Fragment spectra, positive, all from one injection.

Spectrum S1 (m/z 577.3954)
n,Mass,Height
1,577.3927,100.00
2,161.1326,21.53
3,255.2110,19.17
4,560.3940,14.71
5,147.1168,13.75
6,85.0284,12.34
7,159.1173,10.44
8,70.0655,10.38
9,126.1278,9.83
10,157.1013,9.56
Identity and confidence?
Ion C33H54NO7+, likely [M+H]+ of C33H53NO7; structure open. The selected precursor is its M+1 isotope peak. Confidence 0.74. RT 518 s.

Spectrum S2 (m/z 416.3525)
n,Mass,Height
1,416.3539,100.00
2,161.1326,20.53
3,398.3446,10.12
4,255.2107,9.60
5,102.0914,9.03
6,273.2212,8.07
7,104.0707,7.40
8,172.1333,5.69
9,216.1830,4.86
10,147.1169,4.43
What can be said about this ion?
Likely Tomatidine, CC1CCC2(NC1)OC1CC3C4CCC5CC(O)CCC5(C)C4CCC3(C)C1C2C (C27H45NO2, [M+H]+). Confidence 0.86. RT 526 s.
Structure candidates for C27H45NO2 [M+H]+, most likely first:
  Tomatidine, CC1CCC2(NC1)OC1CC3C4CCC5CC(O)CCC5(C)C4CCC3(C)C1C2C (86%)
  not listed (14%)
Assigned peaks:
  416.3539 = C27H46NO2+ (precursor)
  273.2212 = C19H29O+ (C8H17NO lost)
  255.2107 = C19H27+ (C8H19NO2 lost)
  172.1333 = C9H18NO2+
  161.1326 = C12H17+
  147.1169 = C11H15+
  104.0707 = C4H10NO2+
  102.0914 = C5H12NO+

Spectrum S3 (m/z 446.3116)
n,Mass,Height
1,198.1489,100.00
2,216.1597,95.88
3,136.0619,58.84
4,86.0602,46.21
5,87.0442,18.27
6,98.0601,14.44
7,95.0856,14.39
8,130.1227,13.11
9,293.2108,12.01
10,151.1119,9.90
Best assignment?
Tentative composition C23H44NO7+. Confidence 0.70. RT 530 s.
Assigned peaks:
  216.1597 = C11H22NO3+
  198.1489 = C11H20NO2+
  151.1119 = C10H15O+
  130.1227 = C7H16NO+
  98.0601 = C5H8NO+
  95.0856 = C7H11+
  87.0442 = C4H7O2+
  86.0602 = C4H8NO+

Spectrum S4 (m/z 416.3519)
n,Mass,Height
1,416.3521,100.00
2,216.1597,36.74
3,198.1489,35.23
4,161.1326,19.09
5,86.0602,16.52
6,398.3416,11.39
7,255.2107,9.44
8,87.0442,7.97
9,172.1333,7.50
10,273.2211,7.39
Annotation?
The ion is C27H46NO2+. Confidence 1.00. RT 536 s.
Assigned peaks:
  416.3521 = C27H46NO2+ (precursor)
  398.3416 = C27H44NO+ (H2O lost)
  273.2211 = C19H29O+ (C8H17NO lost)
  255.2107 = C19H27+ (C8H19NO2 lost)
  198.1489 = C11H20NO2+
  172.1333 = C9H18NO2+
  161.1326 = C12H17+
  87.0442 = C4H7O2+
  86.0602 = C4H8NO+

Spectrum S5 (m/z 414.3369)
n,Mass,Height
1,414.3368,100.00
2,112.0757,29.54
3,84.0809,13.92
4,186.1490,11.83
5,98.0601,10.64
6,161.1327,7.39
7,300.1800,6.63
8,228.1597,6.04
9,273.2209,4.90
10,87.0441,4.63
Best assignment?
Ion C27H44NO2+, likely [M+H]+ of C27H43NO2; structure open. Confidence 0.77. RT 536 s.
Structure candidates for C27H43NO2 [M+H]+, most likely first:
  CC1C=CC2(NC1)OC1CC3C4CCC5CC(O)CCC5(C)C4CCC3(C)C1C2C (in silico) (9%)
  CC1CNC2=C(C1)OC1CC3C4CCC5CC(O)CCC5(C)C4CCC3(C)C1C2C (4%)
  not listed (87%)
Assigned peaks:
  414.3368 = C27H44NO2+ (precursor)
  273.2209 = C19H29O+ (C8H15NO lost)
  186.1490 = C10H20NO2+
  161.1327 = C12H17+
  112.0757 = C6H10NO+
  98.0601 = C5H8NO+
  87.0441 = C4H7O2+
  84.0809 = C5H10N+

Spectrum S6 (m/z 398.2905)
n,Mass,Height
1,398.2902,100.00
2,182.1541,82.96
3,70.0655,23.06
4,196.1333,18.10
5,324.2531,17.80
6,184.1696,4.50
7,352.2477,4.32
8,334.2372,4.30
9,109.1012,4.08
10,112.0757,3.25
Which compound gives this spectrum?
The ion is C22H40NO5+. A better scan would help confirm this. Confidence 0.91. RT 540 s.
Assigned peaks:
  398.2902 = C22H40NO5+ (precursor)
  352.2477 = C20H34NO4+ (C2H6O lost)
  334.2372 = C20H32NO3+ (C2H8O2 lost)
  324.2531 = C19H34NO3+ (C3H6O2 lost)
  196.1333 = C11H18NO2+
  184.1696 = C11H22NO+
  182.1541 = C11H20NO+
  109.1012 = C8H13+
  70.0655 = C4H8N+

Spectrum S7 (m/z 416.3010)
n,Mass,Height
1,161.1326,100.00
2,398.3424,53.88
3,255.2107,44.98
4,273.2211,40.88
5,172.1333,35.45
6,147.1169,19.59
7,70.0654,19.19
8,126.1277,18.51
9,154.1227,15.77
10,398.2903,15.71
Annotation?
Tentative composition C22H42NO6+. This ion alone may not settle the call. Confidence 0.75. RT 542 s.
Assigned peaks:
  398.2903 = C22H40NO5+ (H2O lost)
  273.2211 = C19H29O+ (C3H13NO5 lost)
  255.2107 = C19H27+ (C3H15NO6 lost)
  172.1333 = C9H18NO2+
  161.1326 = C12H17+
  154.1227 = C9H16NO+
  147.1169 = C11H15+
  126.1277 = C8H16N+
  70.0654 = C4H8N+

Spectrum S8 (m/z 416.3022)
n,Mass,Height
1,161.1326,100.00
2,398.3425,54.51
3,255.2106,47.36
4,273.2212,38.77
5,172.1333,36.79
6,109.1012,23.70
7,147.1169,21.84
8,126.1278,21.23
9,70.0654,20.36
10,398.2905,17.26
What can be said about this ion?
Neutral losses: H2O to 398.2905. Low-mass fragments fit 172.1333 C9H18NO2+, 161.1326 C12H17+, 147.1169 C11H15+, 126.1278 C8H16N+, 109.1012 C8H13+, 70.0654 C4H8N+. Possible markers: 70.0654 (proline immonium). RT 542 s.

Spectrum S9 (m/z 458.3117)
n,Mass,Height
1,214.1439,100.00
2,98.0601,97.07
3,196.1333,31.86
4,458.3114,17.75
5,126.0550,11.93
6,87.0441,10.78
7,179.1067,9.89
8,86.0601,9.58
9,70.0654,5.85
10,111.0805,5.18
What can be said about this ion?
The ion is C24H44NO7+. A better scan would help confirm this. Confidence 0.91. RT 544 s.
Assigned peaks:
  458.3114 = C24H44NO7+ (precursor)
  214.1439 = C11H20NO3+
  196.1333 = C11H18NO2+
  179.1067 = C11H15O2+
  126.0550 = C6H8NO2+
  111.0805 = C7H11O+
  98.0601 = C5H8NO+
  87.0441 = C4H7O2+
  86.0601 = C4H8NO+
  70.0654 = C4H8N+

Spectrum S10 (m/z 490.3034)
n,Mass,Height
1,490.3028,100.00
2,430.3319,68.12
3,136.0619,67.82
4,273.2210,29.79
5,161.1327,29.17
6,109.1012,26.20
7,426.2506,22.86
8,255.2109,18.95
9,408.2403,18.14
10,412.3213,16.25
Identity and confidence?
Ion C25H40N5O5+, likely [M+H]+ of C25H39N5O5; structure open. A better scan would help confirm this. Confidence 0.73. RT 545 s.
Assigned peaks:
  490.3028 = C25H40N5O5+ (precursor)
  426.2506 = C23H32N5O3+ (C2H8O2 lost)
  408.2403 = C23H30N5O2+ (C2H10O3 lost)
  273.2210 = C19H29O+
  255.2109 = C19H27+
  161.1327 = C12H17+
  136.0619 = C5H6N5+
  109.1012 = C8H13+

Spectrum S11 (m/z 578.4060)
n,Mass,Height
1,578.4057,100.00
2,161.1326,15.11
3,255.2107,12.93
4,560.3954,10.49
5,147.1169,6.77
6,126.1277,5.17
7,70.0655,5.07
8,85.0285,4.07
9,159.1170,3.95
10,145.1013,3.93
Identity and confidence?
Tentatively CC1CCC2(NC1)OC1CC3C4CCC5CC(OC6OC(CO)C(O)C(O)C6O)CCC5(C)C4CCC3(C)C1C2C or a related isomer (C33H55NO7, [M+H]+). Confidence 0.67. RT 547 s.
Structure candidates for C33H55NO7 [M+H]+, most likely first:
  CC1CCC2(NC1)OC1CC3C4CCC5CC(OC6OC(CO)C(O)C(O)C6O)CCC5(C)C4CCC3(C)C1C2C (67%)
  not listed (33%)
Assigned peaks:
  578.4057 = C33H56NO7+ (precursor)
  560.3954 = C33H54NO6+ (H2O lost)
  255.2107 = C19H27+
  161.1326 = C12H17+
  159.1170 = C12H15+
  147.1169 = C11H15+
  145.1013 = C11H13+
  126.1277 = C8H16N+
  85.0285 = C4H5O2+
  70.0655 = C4H8N+

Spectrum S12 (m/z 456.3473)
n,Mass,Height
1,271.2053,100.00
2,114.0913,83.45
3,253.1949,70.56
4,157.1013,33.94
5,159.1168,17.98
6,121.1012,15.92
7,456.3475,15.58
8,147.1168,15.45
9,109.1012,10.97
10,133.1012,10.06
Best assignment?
[M+H]+ of C29H45NO3; best candidate, uncertain: N-Acetylsolasodine, CC(=O)N1CC(C)CCC12OC1CC3C4CC=C5CC(O)CCC5(C)C4CCC3(C)C1C2C. Confidence 0.56. RT 549 s.
Structure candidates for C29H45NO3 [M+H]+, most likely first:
  N-Acetylsolasodine, CC(=O)N1CC(C)CCC12OC1CC3C4CC=C5CC(O)CCC5(C)C4CCC3(C)C1C2C (56%)
  CC(=O)NCC(C)CCC1=C(C)C2C(CC3C4CC=C5CC(O)CCC5(C)C4CCC32C)O1 (5%)
  not listed (39%)
Assigned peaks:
  456.3475 = C29H46NO3+ (precursor)
  271.2053 = C19H27O+ (C10H19NO2 lost)
  253.1949 = C19H25+
  159.1168 = C12H15+
  157.1013 = C12H13+
  147.1168 = C11H15+
  133.1012 = C10H13+
  121.1012 = C9H13+
  114.0913 = C6H12NO+
  109.1012 = C8H13+

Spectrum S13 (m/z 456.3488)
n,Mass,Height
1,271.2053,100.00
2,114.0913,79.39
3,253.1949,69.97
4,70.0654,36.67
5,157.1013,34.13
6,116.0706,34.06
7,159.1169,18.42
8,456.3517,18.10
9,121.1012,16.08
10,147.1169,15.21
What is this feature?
[M+H]+ of C29H45NO3; best candidate, uncertain: N-Acetylsolasodine, CC(=O)N1CC(C)CCC12OC1CC3C4CC=C5CC(O)CCC5(C)C4CCC3(C)C1C2C. Confidence 0.55. RT 553 s.
Structure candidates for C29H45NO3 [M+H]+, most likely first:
  N-Acetylsolasodine, CC(=O)N1CC(C)CCC12OC1CC3C4CC=C5CC(O)CCC5(C)C4CCC3(C)C1C2C (55%)
  CC(=O)NCC(C)CCC1=C(C)C2C(CC3C4CC=C5CC(O)CCC5(C)C4CCC32C)O1 (5%)
  not listed (40%)
Assigned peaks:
  456.3517 = C29H46NO3+ (precursor)
  271.2053 = C19H27O+ (C10H19NO2 lost)
  253.1949 = C19H25+
  159.1169 = C12H15+
  157.1013 = C12H13+
  147.1169 = C11H15+
  121.1012 = C9H13+
  116.0706 = C5H10NO2+
  114.0913 = C6H12NO+
  70.0654 = C4H8N+

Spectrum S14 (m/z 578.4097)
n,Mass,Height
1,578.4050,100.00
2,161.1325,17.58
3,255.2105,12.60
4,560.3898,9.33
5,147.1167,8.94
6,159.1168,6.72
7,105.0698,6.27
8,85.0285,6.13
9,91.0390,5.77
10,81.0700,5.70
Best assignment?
Low-mass fragments fit 161.1325 C12H17+, 159.1168 C12H15+, 147.1167 C11H15+, 105.0698 C8H9+, 91.0390 C3H7O3+, 85.0285 C4H5O2+, 81.0700 C6H9+. RT 557 s.

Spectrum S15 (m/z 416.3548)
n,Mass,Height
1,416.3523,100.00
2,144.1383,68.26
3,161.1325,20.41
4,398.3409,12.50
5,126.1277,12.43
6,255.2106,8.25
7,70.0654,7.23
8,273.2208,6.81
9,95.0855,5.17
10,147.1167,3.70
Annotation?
Likely Tomatidine, CC1CCC2(NC1)OC1CC3C4CCC5CC(O)CCC5(C)C4CCC3(C)C1C2C (C27H45NO2, [M+H]+). Confidence 0.79. RT 572 s.
Structure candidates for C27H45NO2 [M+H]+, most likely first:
  Tomatidine, CC1CCC2(NC1)OC1CC3C4CCC5CC(O)CCC5(C)C4CCC3(C)C1C2C (79%)
  not listed (21%)
Assigned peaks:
  416.3523 = C27H46NO2+ (precursor)
  398.3409 = C27H44NO+ (H2O lost)
  273.2208 = C19H29O+ (C8H17NO lost)
  255.2106 = C19H27+ (C8H19NO2 lost)
  161.1325 = C12H17+
  147.1167 = C11H15+
  144.1383 = C8H18NO+
  126.1277 = C8H16N+
  95.0855 = C7H11+
  70.0654 = C4H8N+

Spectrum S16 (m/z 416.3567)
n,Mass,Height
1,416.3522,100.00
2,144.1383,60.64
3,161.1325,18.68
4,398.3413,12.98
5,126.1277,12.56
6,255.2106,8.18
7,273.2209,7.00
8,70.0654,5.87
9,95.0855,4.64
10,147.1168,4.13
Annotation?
Low-mass fragments fit 161.1325 C12H17+, 147.1168 C11H15+, 144.1383 C8H18NO+, 126.1277 C8H16N+, 95.0855 C7H11+, 70.0654 C4H8N+. RT 573 s.

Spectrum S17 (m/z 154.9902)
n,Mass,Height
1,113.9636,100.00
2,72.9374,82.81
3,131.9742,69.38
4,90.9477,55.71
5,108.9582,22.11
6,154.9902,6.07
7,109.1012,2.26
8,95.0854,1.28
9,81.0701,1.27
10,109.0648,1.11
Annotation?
Reads as inorganic or metal-containing ion. Confidence 0.80. RT 574 s.

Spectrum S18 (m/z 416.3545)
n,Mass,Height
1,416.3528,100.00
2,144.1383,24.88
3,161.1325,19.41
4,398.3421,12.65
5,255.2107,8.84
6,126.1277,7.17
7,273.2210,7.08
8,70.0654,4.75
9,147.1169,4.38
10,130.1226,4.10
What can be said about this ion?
Likely Tomatidine, CC1CCC2(NC1)OC1CC3C4CCC5CC(O)CCC5(C)C4CCC3(C)C1C2C (C27H45NO2, [M+H]+). Confidence 0.81. RT 576 s.
Structure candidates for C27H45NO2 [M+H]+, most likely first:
  Tomatidine, CC1CCC2(NC1)OC1CC3C4CCC5CC(O)CCC5(C)C4CCC3(C)C1C2C (81%)
  not listed (19%)
Assigned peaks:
  416.3528 = C27H46NO2+ (precursor)
  398.3421 = C27H44NO+ (H2O lost)
  273.2210 = C19H29O+ (C8H17NO lost)
  255.2107 = C19H27+ (C8H19NO2 lost)
  161.1325 = C12H17+
  147.1169 = C11H15+
  144.1383 = C8H18NO+
  130.1226 = C7H16NO+
  126.1277 = C8H16N+
  70.0654 = C4H8N+

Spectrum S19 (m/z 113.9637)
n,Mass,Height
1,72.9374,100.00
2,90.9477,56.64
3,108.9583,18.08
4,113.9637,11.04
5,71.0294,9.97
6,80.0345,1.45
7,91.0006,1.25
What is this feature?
Likely iron adduct ion: FeC2H4NO+. Confidence 0.97. RT 578 s.

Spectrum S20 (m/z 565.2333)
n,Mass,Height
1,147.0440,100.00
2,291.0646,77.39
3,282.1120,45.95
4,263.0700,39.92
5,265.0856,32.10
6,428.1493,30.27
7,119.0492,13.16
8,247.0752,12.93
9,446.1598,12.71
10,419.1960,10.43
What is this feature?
[M+H]+ of C34H32N2O6; best candidate, uncertain: O=C(C=Cc1ccc2c(c1)C(C(=O)NCCc1ccc(O)cc1)C(c1ccc(O)cc1)O2)NCCc1ccc(O)cc1. Confidence 0.63. RT 582 s.
Structure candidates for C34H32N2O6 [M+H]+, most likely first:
  O=C(C=Cc1ccc2c(c1)C(C(=O)NCCc1ccc(O)cc1)C(c1ccc(O)cc1)O2)NCCc1ccc(O)cc1 (63%)
  not listed (37%)
Assigned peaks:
  446.1598 = C26H24NO6+ (C8H9N lost)
  428.1493 = C26H22NO5+ (C8H11NO lost)
  419.1960 = C25H27N2O4+ (C9H6O2 lost)
  291.0646 = C18H11O4+
  282.1120 = C17H16NO3+
  265.0856 = C17H13O3+
  263.0700 = C17H11O3+
  247.0752 = C17H11O2+
  147.0440 = C9H7O2+
  119.0492 = C8H7O+

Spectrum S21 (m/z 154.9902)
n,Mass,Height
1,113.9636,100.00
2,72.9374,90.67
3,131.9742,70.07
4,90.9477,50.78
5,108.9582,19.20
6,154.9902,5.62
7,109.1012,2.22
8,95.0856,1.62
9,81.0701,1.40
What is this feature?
Reads as inorganic or metal-containing ion. Confidence 0.80. RT 584 s.

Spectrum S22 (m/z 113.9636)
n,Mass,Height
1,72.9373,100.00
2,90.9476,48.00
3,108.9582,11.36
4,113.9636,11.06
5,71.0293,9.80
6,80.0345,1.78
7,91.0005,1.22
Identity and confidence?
Likely iron adduct ion: FeC2H4NO+. Confidence 0.97. RT 587 s.

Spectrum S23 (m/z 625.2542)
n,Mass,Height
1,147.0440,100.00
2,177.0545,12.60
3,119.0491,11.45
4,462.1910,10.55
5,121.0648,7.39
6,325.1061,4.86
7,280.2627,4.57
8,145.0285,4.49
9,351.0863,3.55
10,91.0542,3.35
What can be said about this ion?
[M+H]+ of C36H36N2O8; probably Grossamide or its isomer, COc1cc(C2Oc3c(OC)cc(C=CC(=O)NCCc4ccc(O)cc4)cc3C2C(=O)NCCc2ccc(O)cc2)ccc1O or a near isomer. A better scan would help confirm this. Confidence 0.79. RT 591 s.
Structure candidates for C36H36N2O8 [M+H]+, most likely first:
  Grossamide or its isomer, COc1cc(C2Oc3c(OC)cc(C=CC(=O)NCCc4ccc(O)cc4)cc3C2C(=O)NCCc2ccc(O)cc2)ccc1O (44%)
  COc1cc(C=C(C(=O)NCCc2ccc(O)cc2)C(=Cc2ccc(O)c(OC)c2)C(=O)NCCc2ccc(O)cc2)ccc1O (3%)
  not listed (53%)
Assigned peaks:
  462.1910 = C27H28NO6+ (C9H9NO2 lost)
  325.1061 = C19H17O5+
  177.0545 = C10H9O3+
  147.0440 = C9H7O2+
  145.0285 = C9H5O2+
  121.0648 = C8H9O+
  119.0491 = C8H7O+

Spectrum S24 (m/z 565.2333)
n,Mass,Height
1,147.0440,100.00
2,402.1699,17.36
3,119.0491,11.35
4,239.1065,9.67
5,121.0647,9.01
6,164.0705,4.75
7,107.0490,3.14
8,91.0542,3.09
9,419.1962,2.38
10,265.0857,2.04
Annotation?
[M+H]+ of C34H32N2O6; best candidate, uncertain: O=C(C=Cc1ccc2c(c1)C(C(=O)NCCc1ccc(O)cc1)C(c1ccc(O)cc1)O2)NCCc1ccc(O)cc1. A better scan would help confirm this. Confidence 0.55. RT 592 s.
Structure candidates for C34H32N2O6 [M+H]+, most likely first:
  O=C(C=Cc1ccc2c(c1)C(C(=O)NCCc1ccc(O)cc1)C(c1ccc(O)cc1)O2)NCCc1ccc(O)cc1 (55%)
  not listed (45%)
Assigned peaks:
  402.1699 = C25H24NO4+ (C9H9NO2 lost)
  239.1065 = C16H15O2+
  164.0705 = C9H10NO2+
  147.0440 = C9H7O2+
  121.0647 = C8H9O+
  119.0491 = C8H7O+

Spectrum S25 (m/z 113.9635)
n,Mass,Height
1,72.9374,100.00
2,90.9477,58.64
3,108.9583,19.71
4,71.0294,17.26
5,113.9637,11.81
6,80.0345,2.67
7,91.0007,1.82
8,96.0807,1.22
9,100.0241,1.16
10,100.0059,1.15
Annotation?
Likely iron adduct ion: FeC2H4NO+. Confidence 0.97. RT 598 s.

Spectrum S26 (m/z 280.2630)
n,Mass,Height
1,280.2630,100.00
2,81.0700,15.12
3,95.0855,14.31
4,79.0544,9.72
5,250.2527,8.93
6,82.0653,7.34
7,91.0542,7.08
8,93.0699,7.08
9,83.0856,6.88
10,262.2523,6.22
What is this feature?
Tentatively the lipid SPB 18:2;O2 (C18H35NO2, [M+H-H2O]+). Confidence 0.61. RT 603 s.
Assigned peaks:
  280.2630 = C18H34NO+ (precursor)
  262.2523 = C18H32N+ (H2O lost)
  250.2527 = C17H32N+ (CH2O lost)
  95.0855 = C7H11+ (C11H23NO lost)
  93.0699 = C7H9+ (C11H25NO lost)
  91.0542 = C7H7+ (C11H27NO lost)
  83.0856 = C6H11+ (C12H23NO lost)
  82.0653 = C5H8N+ (C13H26O lost)
  81.0700 = C6H9+ (C12H25NO lost)
  79.0544 = C6H7+

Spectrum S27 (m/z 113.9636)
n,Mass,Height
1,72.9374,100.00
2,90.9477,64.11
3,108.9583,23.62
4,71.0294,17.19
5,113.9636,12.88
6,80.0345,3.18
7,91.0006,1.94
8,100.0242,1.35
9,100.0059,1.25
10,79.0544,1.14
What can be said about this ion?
Likely iron adduct ion: FeC2H4NO+. Confidence 0.97. RT 607 s.

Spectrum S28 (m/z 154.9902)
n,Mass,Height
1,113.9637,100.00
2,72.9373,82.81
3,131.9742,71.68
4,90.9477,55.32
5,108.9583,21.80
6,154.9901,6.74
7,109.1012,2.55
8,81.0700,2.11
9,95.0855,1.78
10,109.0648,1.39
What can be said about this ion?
Reads as inorganic or metal-containing ion. Confidence 0.80. RT 608 s.

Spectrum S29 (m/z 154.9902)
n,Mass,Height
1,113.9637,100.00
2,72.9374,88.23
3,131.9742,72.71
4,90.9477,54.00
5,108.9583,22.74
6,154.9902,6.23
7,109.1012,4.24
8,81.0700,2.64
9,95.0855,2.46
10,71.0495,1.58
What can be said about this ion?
Reads as inorganic or metal-containing ion. Confidence 0.80. RT 617 s.

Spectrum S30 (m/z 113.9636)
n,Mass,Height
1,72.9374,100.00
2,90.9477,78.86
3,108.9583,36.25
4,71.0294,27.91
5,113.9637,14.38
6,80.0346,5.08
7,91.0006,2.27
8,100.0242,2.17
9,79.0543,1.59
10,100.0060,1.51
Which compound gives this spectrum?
Likely iron adduct ion: FeC2H4NO+. Confidence 0.97. RT 625 s.

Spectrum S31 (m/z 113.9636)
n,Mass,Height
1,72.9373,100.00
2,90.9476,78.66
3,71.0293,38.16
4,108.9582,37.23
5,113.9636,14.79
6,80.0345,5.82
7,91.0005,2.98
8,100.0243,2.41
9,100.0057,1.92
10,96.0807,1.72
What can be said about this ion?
Likely iron adduct ion: FeC2H4NO+. Confidence 0.97. RT 635 s.

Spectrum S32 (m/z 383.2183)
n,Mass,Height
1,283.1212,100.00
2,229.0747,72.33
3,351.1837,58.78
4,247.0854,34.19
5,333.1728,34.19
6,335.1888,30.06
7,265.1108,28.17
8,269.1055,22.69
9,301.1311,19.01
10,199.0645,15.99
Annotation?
Tentative composition C19H36KO5+. This ion alone may not settle the call. Much of the strong signal is not assigned to this ion. RT 636 s.

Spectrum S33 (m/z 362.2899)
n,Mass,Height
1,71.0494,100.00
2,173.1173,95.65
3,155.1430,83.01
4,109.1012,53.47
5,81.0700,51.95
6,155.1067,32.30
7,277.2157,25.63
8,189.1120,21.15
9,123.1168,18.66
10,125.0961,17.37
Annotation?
Tentatively the lipid FA 19:1;O3 (C19H36O5, [M+NH4]+). Confidence 0.65. RT 636 s.
Assigned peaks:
  277.2157 = C18H29O2+ (CH11NO3 lost)
  189.1120 = C9H17O4+ (C10H23NO lost)
  173.1173 = C9H17O3+ (C10H23NO2 lost)
  155.1430 = C10H19O+
  155.1067 = C9H15O2+
  125.0961 = C8H13O+
  123.1168 = C9H15+
  109.1012 = C8H13+
  81.0700 = C6H9+
  71.0494 = C4H7O+

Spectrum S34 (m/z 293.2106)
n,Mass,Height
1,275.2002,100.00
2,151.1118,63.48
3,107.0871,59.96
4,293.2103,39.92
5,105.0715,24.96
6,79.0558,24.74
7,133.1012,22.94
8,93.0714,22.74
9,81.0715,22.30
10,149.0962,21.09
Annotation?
The ion is C18H29O3+. A better scan would help confirm this. Confidence 0.98. RT 642 s.
Assigned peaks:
  293.2103 = C18H29O3+ (precursor)
  275.2002 = C18H27O2+ (H2O lost)
  151.1118 = C10H15O+ (C8H14O2 lost)
  149.0962 = C10H13O+ (C8H16O2 lost)
  133.1012 = C10H13+ (C8H16O3 lost)

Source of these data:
Species: Solanum lycopersicum
Instrument: Q Exactive
Method: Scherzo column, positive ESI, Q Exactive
Extract: methanol-water (1:1)
Material: Roots
Title: Tomato Endophyte Positive Mode
Tags: Tomato, Endophyte
